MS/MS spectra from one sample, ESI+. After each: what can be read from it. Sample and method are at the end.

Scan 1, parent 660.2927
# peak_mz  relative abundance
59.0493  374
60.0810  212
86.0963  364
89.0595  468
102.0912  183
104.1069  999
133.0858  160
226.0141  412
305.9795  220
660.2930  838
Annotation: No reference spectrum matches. No confident formula. Fragments with one fitting formula: 133.0858 C6H13O3+, 104.1069 C5H14NO+, 102.0912 C5H12NO+, 89.0595 C4H9O2+, 86.0963 C5H12N+, 60.0810 C3H10N+, 59.0493 C3H7O+. Possible markers: 133.0858 (polyethylene glycol unit), 104.1069 (choline), 89.0595 (polyethylene glycol unit). Elutes at 508 s.

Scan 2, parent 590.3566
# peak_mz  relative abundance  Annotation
60.0809  53  C3H10N+
86.0964  270  C5H12N+
96.8690  31
104.1069  999  C5H14NO+
180.9438  32
531.2838  163  C25H49KO7P+ (loss of C3H9N)
590.3564  121  C28H58KNO7P+ (precursor)
Annotation: Ion formula probably C28H58KNO7P+. Another ion of the same compound would help confirm this. Elutes at 525 s.

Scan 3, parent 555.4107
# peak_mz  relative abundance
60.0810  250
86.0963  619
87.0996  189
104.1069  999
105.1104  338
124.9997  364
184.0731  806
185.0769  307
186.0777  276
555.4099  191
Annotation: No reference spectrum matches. No confident formula. Fragments with one fitting formula: 104.1069 C5H14NO+, 86.0963 C5H12N+, 60.0810 C3H10N+. Possible markers: 104.1069 (choline). Elutes at 526 s.

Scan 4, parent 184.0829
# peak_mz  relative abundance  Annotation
83.0136  55
113.9636  149
114.9661  76
125.0457  70  C4H5N4O+ (loss of C2H5NO)
131.9740  79
132.9771  65
152.0566  999  C5H6N5O+ (loss of CH4O)
153.1961  51
160.9735  53
184.0832  265  C6H10N5O2+ (precursor)
Annotation: Likely formula C6H9N5O2 ([M+H]+, ion C6H10N5O2+). Elutes at 545 s.

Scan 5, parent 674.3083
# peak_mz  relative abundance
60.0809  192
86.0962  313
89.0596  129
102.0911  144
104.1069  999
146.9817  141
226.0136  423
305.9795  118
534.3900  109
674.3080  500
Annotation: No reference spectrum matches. No confident formula. Fragments with one fitting formula: 104.1069 C5H14NO+, 102.0911 C5H12NO+, 89.0596 C4H9O2+, 86.0962 C5H12N+, 60.0809 C3H10N+. Possible markers: 104.1069 (choline). Elutes at 524 s.

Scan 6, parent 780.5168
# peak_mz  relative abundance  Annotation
59.0493  146  C3H7O+
73.0284  46  C3H5O2+
86.0962  290  C5H12N+
87.0262  63
89.0594  107
89.9887  56
125.0001  126
133.0869  81
184.0731  999
780.5162  124  C41H76NNaO9P+ (precursor)
Annotation: Ion formula probably C41H76NNaO9P+. Another ion of the same compound would help confirm this. Elutes at 550 s.

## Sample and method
Organism: Mus musculus
Acquired on: Q Exactive
Run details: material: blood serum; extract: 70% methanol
Project: BAAT knockout mouse metabolome
Tags: Mouse, bile acid, BAAT
